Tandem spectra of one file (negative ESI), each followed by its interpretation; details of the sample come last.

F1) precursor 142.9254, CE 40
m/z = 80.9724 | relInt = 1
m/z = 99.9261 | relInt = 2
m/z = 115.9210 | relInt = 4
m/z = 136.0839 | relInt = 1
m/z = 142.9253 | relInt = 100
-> Tentative composition C3BrN2-. A better scan would help confirm this. RT = 10.5 min

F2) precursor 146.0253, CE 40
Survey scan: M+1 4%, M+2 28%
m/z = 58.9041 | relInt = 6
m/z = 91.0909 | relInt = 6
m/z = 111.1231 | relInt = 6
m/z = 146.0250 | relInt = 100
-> Tentative composition C8H4NO2-. RT = 10.5 min

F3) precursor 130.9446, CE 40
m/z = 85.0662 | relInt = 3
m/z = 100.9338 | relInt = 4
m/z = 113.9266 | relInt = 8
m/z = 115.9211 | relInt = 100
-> Likely inorganic or metal-containing ion. RT = 10.3 min

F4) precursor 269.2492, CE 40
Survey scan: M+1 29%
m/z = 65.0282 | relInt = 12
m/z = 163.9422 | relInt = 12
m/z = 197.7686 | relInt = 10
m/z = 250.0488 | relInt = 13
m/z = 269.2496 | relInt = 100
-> Composition C17H33O2-; not identified further. RT = 10.4 min

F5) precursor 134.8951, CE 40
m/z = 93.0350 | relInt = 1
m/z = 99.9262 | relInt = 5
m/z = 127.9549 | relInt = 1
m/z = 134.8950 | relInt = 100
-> Likely inorganic or metal-containing ion. RT = 10.4 min

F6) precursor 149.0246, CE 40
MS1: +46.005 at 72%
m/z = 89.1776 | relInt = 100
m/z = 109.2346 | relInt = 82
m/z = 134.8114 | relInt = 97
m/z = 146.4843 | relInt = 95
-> Tentative composition C8H5O3-. A better scan would help confirm this. Much of the strong signal is not assigned to this ion. RT = 10.4 min

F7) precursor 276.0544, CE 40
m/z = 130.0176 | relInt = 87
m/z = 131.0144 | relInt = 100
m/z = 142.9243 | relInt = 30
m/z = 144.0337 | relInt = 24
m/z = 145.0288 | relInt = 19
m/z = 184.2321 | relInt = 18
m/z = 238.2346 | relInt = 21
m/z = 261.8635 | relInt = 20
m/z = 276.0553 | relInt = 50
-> Formula candidates: C13H11ClN3O2-, score 0.14. RT = 10.5 min

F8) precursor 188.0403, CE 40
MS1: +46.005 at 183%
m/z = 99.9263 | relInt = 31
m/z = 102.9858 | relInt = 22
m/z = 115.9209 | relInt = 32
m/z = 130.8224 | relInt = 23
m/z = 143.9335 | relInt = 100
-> Likely inorganic or metal-containing ion. RT = 10.4 min

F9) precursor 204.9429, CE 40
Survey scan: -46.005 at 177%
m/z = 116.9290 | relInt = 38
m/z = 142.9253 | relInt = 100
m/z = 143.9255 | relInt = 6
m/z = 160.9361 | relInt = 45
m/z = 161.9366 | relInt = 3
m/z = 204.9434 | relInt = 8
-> Likely inorganic or metal-containing ion. RT = 10.4 min

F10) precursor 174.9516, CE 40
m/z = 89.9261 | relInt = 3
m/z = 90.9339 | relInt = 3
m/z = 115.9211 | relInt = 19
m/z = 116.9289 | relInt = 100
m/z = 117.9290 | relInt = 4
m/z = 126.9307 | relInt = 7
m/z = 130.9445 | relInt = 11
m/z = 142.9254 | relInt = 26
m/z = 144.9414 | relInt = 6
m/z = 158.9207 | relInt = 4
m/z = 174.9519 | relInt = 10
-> Likely inorganic or metal-containing ion. RT = 10.4 min

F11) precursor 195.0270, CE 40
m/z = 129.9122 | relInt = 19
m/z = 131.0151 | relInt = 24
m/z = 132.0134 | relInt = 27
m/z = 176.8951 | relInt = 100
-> Likely inorganic or metal-containing ion. A better scan would help confirm this. RT = 10.5 min

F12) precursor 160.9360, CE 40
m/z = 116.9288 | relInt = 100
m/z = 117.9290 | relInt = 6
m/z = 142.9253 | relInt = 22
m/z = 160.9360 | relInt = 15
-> Likely inorganic or metal-containing ion. RT = 10.4 min

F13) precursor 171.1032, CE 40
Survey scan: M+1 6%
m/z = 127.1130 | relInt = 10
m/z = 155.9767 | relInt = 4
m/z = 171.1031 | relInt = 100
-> Composition C9H15O3-; not identified further. A better scan would help confirm this. RT = 10.4 min.
Peaks: 127.1130 C8H15O- | 171.1031 C9H15O3- precursor

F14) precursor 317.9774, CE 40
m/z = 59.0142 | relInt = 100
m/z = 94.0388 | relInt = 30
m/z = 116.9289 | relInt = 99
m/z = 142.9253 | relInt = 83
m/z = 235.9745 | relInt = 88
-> Likely inorganic or metal-containing ion. RT = 10.4 min

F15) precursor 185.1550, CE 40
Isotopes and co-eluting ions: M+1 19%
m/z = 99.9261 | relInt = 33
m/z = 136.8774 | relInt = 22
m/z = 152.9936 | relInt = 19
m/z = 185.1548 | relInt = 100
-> Tentative composition C11H21O2-. RT = 10.4 min

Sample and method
Organism or sample type: Mus musculus
Instrument: Thermo Q Exactive HF hybrid Orbitrap
This injection: genotype: wild type; strain: C57 (wild-type control for Shank3b); material: anterior cingulate cortex; sample source: Anterior Cingulate Cortex; chromatography: Reversed phase; Thermo Hypersil GOLD aQ (100 x 2.1mm,1.9um); treatment: WT
Study: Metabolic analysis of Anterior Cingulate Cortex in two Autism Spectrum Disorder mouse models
